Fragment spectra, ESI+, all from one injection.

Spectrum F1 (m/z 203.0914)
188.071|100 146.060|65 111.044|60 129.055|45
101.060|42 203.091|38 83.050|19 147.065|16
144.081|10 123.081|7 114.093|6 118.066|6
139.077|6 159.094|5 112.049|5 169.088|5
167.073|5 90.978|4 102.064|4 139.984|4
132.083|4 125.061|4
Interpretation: Tentative composition C9H15O5+. Eluted at 65 s.

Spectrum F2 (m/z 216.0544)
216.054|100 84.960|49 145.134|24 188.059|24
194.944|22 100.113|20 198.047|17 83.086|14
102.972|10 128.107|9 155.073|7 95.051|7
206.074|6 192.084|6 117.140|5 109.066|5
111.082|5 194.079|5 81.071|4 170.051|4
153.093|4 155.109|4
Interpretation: Mass differences fit CO to 188.059. By mass alone: 83.086 C6H11+. Eluted at 65 s.

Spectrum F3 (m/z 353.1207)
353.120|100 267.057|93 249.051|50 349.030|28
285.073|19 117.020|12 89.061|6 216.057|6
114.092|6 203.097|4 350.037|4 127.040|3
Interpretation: The ion is C15H22NaO8+. Another ion of the same compound would help confirm this. Eluted at 67 s.

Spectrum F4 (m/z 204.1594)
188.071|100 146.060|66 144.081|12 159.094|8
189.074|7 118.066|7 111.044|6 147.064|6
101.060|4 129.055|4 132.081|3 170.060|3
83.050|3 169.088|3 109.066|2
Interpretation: Tentative composition C10H22NO3+. This spectrum alone may not be enough to confirm it. Some main peaks are unassigned, so the spectrum may be mixed. Eluted at 69 s.

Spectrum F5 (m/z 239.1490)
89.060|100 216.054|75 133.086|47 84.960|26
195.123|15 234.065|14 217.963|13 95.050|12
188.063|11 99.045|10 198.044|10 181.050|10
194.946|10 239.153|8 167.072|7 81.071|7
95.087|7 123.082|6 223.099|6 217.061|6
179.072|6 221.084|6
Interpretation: Tentatively pentaethylene glycol, OCCOCCOCCOCCOCCO (C10H22O6, [M+H]+). Estimated probability 0.53. Eluted at 69 s.
Peak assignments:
  89.060 C4H9O2+ (loss of C6H14O4)
  95.050 C6H7O+ (loss of C4H16O5)
  99.045 C5H7O2+ (loss of C5H16O4)
  195.123 C8H19O5+ (loss of C2H4O)
Ranked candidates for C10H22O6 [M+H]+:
  pentaethylene glycol, OCCOCCOCCOCCOCCO (53%)
  something else (47%)

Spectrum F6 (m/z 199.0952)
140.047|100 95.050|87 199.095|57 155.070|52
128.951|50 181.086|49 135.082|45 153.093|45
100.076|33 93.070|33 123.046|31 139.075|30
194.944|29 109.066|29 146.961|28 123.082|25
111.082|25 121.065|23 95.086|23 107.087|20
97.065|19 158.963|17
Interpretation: Mass differences fit H2O to 181.086, C2H4O2 to 139.075. By mass alone: 121.065 C8H9O+, 97.065 C6H9O+, 95.086 C7H11+, 95.050 C6H7O+, 93.070 C7H9+. Eluted at 70 s.

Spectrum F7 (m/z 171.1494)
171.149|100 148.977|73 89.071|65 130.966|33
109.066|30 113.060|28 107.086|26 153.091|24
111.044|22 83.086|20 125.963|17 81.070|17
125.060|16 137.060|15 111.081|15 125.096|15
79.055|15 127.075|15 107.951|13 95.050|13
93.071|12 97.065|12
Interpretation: Tentative composition C9H19N2O+. Eluted at 70 s.

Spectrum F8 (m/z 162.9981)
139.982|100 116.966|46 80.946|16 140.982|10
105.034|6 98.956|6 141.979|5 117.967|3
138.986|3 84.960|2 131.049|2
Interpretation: Likely inorganic or metal-containing ion. Estimated probability 0.80. Eluted at 70 s.

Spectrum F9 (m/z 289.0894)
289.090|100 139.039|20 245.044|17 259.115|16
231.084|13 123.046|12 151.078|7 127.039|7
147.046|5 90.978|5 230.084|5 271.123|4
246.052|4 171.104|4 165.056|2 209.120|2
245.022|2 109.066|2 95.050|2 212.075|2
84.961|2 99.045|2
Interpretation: Tentative composition C10H18NaO8+. Another ion of the same compound would help confirm this. Eluted at 72 s.

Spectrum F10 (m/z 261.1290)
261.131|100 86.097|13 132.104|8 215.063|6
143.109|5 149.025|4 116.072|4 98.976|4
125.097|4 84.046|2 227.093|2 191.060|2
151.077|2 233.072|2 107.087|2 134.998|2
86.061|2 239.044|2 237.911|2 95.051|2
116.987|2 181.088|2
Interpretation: By mass alone: 86.097 C5H12N+. Often a marker: 86.097 (leucine or isoleucine immonium); isomers are possible. Eluted at 73 s.

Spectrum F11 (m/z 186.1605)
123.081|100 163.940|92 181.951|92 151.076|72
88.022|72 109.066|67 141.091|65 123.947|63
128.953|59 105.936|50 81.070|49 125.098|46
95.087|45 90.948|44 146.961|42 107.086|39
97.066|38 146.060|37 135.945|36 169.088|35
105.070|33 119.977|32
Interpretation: By mass alone: 81.070 C6H9+. Eluted at 73 s.

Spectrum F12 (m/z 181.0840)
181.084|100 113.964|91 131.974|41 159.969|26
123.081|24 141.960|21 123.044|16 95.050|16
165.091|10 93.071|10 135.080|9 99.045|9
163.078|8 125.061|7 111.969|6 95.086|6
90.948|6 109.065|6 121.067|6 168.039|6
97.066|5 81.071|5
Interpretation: Tentative composition C8H14NaO3+. Another ion of the same compound would help confirm this. Some main peaks are unassigned, so the spectrum may be mixed. Eluted at 73 s.

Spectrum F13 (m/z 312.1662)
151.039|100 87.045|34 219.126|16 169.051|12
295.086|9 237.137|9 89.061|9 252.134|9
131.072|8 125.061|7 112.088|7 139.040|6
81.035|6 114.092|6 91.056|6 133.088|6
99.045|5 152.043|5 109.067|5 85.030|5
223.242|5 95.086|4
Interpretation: By mass alone: 114.092 C6H12NO+. Eluted at 75 s.

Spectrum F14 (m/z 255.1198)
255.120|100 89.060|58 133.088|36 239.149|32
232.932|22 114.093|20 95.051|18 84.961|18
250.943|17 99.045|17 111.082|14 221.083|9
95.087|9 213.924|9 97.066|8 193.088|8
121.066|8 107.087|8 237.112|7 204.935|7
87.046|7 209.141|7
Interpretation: Tentative composition C11H20NaO5+. This spectrum alone may not be enough to confirm it. Eluted at 75 s.

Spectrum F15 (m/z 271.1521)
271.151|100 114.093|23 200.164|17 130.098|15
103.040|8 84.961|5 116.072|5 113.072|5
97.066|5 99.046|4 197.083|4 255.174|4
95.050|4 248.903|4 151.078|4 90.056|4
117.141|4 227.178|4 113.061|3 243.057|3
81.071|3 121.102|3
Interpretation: By mass alone: 130.098 C5H12N3O+. Eluted at 75 s.

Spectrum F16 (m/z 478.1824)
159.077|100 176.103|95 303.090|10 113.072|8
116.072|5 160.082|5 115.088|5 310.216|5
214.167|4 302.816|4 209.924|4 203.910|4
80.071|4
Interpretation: By mass alone: 159.077 C6H11N2O3+, 116.072 C5H10NO2+. Formula candidates: C22H28N3O9+ (score 0.41, explains 66%). Eluted at 76 s.

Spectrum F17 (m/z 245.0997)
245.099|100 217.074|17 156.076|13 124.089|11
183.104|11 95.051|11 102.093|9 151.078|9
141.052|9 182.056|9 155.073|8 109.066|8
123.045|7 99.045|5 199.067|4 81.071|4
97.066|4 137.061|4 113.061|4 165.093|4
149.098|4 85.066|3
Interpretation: The ion is C9H18NaO6+. Another ion of the same compound would help confirm this. Eluted at 79 s.

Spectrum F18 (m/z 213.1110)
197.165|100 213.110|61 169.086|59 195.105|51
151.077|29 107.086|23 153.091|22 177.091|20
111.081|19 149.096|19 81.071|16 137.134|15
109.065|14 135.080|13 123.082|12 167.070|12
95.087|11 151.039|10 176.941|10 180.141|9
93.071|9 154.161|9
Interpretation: Mass differences fit 2 H2O to 177.091, C2H6O to 167.070, C2H4O2 to 153.091, CH2O2 + H2O to 149.096. By mass alone: 111.081 C7H11O+, 109.065 C7H9O+, 107.086 C8H11+. Eluted at 79 s.

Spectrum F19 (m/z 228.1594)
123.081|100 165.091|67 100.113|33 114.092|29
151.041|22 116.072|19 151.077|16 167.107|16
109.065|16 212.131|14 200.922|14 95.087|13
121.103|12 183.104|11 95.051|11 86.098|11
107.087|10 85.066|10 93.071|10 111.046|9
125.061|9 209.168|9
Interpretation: Likely formula C12H21NO3 ([M+H]+, ion C12H22NO3+). A better scan would help confirm this. Estimated probability 0.70. Eluted at 80 s.
Peak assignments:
  100.113 C6H14N+ (loss of C6H8O3)
  109.065 C7H9O+ (loss of C5H13NO2)
  114.092 C6H12NO+ (loss of C6H10O2)
  165.091 C10H13O2+ (loss of C2H9NO)
  167.107 C10H15O2+ (loss of C2H7NO)

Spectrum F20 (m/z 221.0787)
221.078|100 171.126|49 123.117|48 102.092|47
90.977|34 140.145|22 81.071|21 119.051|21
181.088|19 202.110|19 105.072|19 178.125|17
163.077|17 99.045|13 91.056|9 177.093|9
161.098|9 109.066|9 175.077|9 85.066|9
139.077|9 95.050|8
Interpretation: By mass alone: 102.092 C5H12NO+, 99.045 C5H7O2+. Eluted at 80 s.

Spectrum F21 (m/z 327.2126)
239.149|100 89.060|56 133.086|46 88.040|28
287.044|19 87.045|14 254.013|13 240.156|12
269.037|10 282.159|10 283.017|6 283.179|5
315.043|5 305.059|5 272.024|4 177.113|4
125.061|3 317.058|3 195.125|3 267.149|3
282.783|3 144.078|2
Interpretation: By mass alone: 89.060 C4H9O2+, 88.040 C3H6NO2+. Often a marker: 89.060 (polyethylene glycol unit); isomers are possible. Formula candidates: C13H31N2O7+ (score 0.10, explains 42%). Eluted at 81 s.

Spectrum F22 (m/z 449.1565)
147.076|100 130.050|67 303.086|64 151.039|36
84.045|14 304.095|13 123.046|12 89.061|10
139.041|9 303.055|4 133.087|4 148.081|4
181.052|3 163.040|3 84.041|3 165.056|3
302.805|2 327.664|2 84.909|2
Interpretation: Likely formula C21H24N2O9 ([M+H]+, ion C21H25N2O9+). Estimated probability 0.87. Eluted at 82 s.
Peak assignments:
  84.045 C4H6NO+
  130.050 C5H8NO3+
  147.076 C5H11N2O3+
  151.039 C8H7O3+
  303.086 C16H15O6+ (loss of C5H10N2O3)
  304.095 C16H16O6+•
Ranked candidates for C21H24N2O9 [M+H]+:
  NC(=O)CCC(NCc1c(O)cc(O)c2c1OC(c1ccc(O)c(O)c1)C(O)C2)C(=O)O (in silico) (15%)
  something else (85%)

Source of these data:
Source: Homo sapiens
MS platform: Q Exactive
Study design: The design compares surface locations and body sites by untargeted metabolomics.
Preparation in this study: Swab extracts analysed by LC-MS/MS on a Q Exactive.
Sample metadata: material: skin swab
Data set: MS Human habitat Group 3
Keywords: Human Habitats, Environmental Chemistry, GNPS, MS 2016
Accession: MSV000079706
